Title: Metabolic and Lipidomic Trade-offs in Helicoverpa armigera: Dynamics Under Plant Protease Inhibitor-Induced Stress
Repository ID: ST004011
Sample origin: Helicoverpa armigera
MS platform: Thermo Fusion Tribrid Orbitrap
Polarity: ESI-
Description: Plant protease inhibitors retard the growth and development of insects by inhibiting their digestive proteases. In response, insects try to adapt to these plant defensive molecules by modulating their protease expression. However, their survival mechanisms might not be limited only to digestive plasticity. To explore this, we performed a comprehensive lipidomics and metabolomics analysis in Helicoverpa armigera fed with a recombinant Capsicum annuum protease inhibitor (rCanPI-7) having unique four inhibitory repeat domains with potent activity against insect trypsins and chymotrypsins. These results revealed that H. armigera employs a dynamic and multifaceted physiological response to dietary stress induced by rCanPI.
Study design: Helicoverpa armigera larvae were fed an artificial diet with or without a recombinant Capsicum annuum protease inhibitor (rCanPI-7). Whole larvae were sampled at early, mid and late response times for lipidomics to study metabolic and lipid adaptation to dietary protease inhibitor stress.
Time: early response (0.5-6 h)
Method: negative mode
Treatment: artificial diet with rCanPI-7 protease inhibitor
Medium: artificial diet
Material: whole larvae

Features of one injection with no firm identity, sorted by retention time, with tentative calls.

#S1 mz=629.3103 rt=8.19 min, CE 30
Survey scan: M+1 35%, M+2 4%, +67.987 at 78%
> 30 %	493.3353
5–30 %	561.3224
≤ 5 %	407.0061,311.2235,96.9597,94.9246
Candidate ion formulas, none certain: C30H49N2O10S- 0.14.

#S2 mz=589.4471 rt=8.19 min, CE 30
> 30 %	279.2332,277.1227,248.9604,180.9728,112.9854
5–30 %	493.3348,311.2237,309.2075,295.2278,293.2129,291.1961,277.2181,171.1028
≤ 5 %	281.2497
Ion formula probably C36H61O6-. Some main peaks are unassigned, so the spectrum may be mixed. The spectrum may be mixed.

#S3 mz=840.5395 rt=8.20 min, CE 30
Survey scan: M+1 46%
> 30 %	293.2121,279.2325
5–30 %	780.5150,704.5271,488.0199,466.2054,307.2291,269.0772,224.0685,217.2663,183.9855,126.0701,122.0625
Likely the lipid PC 36:5;O (C44H78NO9P, [M+HCOO]-). Estimated probability 0.82.
Peak assignments: 224.0685 = C7H15NO5P-; 279.2325 = C18H31O2-; 293.2121 = C18H29O3-; 307.2291 = C19H31O3-; 780.5150 = C43H75NO9P- (loss of C2H4O2)

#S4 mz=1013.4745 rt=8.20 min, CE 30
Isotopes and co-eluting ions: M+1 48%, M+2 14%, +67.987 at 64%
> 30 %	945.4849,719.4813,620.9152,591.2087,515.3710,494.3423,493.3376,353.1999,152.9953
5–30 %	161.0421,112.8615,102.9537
Ion formula probably C48H80NaO17P2-. Another ion of the same compound would help confirm this. Estimated probability 0.50.
Peak assignments: 161.0421 = C4H10NaO5-

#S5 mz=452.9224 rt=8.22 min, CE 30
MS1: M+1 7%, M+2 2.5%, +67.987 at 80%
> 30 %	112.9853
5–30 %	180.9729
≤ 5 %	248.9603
Reads as salt cluster ion (C7H7O14Na6-). Estimated probability 0.96.

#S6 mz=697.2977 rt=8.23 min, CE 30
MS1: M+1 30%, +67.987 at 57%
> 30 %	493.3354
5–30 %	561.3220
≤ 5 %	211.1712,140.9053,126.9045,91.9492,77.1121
Candidate ion formulas, none certain: C36H45N2O12- 0.18.

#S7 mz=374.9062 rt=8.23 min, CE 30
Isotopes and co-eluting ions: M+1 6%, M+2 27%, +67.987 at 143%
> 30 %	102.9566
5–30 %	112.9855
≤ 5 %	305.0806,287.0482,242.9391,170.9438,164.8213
Reads as salt cluster ion (C5H5O10ClNa5-). Estimated probability 0.97.

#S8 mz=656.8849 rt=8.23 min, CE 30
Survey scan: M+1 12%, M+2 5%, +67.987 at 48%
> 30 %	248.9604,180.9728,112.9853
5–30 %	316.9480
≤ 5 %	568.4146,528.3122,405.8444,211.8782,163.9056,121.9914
Likely inorganic or metal-containing ion. Estimated probability 0.80.
